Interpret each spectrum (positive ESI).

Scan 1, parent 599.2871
176.8755 (10), 189.0546 (9, C11H9O3+), 211.1212 (10), 237.0988 (9, C10H13N4O3+), 241.1384 (9, C8H21N2O6+), 244.8392 (8), 286.1312 (10), 298.1267 (8, C14H20NO6+), 299.1387 (12, C17H19N2O3+), 313.0321 (7), 313.1559 (100), 314.1626 (21), 316.1704 (7, C22H22NO+), 335.1284 (8), 339.2915 (9), 371.2995 (12), 379.0699 (5, C18H11N4O6+), 414.7172 (7), 420.7697 (7), 438.6674 (10), 489.1595 (5), 498.6746 (4), 542.3625 (9), 543.2833 (9, C33H39N2O5+ (loss of CN2O)), 545.3195 (7), 549.3010 (6), 566.1508 (6), 583.2169 (5)
Result: Best ion formula, uncertain: C34H39N4O6+. Estimated probability 0.51. tR 4.7 min.

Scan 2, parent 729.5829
86.0936 (3), 125.0002 (7, C2H6O4P+), 177.1677 (4), 184.0723 (100, C5H15NO4P+), 185.0800 (8), 267.2564 (3), 312.7498 (3), 335.2605 (3), 345.2316 (3), 390.2654 (4), 400.7438 (3), 406.9923 (4), 420.1855 (3), 502.0829 (2), 542.4681 (4, C32H65NO3P+ (loss of C9H17NO3)), 570.1912 (3), 647.4012 (2), 650.9884 (3), 667.4864 (5), 671.2224 (3), 687.2404 (3), 688.0380 (4), 695.2591 (3), 719.1528 (2), 725.5553 (2), 726.5471 (16), 727.7711 (4), 729.5919 (16, precursor)
Result: Likely the lipid SM 36:2;O2 (C41H81N2O6P, [M+H]+). A better scan would help confirm this. Estimated probability 0.85. tR 5.4 min.

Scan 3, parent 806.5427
80.9459 (9), 90.9812 (10), 146.9826 (19, C4H4O4P+), 162.9982 (12), 184.0732 (100, C5H15NO4P+), 233.9114 (14), 246.8473 (12), 272.9068 (13), 281.9189 (10), 339.9119 (16), 422.8106 (14), 444.0485 (14), 466.9617 (10), 483.3195 (12), 545.9185 (10), 566.7620 (10), 601.5176 (29), 623.5013 (13), 624.4730 (10), 680.8513 (10), 722.0106 (18), 746.4897 (14), 747.4747 (14), 747.5117 (15), 748.4980 (36, C42H71NO8P+ (loss of C3H6O)), 757.3616 (10), 769.0064 (13), 804.5571 (46)
Result: Best ion formula, uncertain: C45H77NO9P+. tR 6.9 min.

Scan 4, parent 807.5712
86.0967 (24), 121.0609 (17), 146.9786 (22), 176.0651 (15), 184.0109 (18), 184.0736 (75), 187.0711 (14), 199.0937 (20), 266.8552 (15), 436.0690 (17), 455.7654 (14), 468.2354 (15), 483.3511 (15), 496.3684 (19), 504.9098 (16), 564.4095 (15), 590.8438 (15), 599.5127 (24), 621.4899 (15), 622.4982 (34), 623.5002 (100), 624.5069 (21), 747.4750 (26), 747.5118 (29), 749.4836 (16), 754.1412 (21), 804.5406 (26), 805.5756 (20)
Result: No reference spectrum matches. Formula: undetermined. By mass alone: 86.0967 C5H12N+. tR 7.4 min.

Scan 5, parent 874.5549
86.0994 (10), 158.9665 (10), 200.9545 (15, C4H3NaO6P+), 216.9321 (13), 226.9520 (42), 258.9062 (8), 269.9587 (8), 336.9259 (32), 400.8333 (9), 472.9084 (18), 496.7849 (9), 566.8842 (12), 601.5133 (11), 623.4988 (13), 624.4969 (17), 625.5131 (17), 674.7881 (9), 735.7746 (13), 736.8666 (8), 740.7585 (10), 747.4892 (27), 748.4996 (17), 804.5018 (11), 806.5659 (100), 807.5662 (20), 808.5798 (11), 872.5317 (9), 872.6533 (10)
Result: Best ion formula, uncertain: C47H82NNaO10P+. This ion alone may not settle the call. Estimated probability 0.67. tR 7.5 min.

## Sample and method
Source: Homo sapiens
MS platform: maXis
Preparation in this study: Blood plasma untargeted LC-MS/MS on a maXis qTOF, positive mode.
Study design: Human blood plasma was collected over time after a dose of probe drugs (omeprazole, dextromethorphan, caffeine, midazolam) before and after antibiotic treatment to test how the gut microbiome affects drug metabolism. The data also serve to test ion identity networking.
Method: LC-MS/MS positive mode maXis
Time: 005 min after dosing
Clinical group: before antibiotics
Material: blood plasma
Treatment: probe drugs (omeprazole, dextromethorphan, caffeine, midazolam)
Project: INN - Drug Metabolism Blood
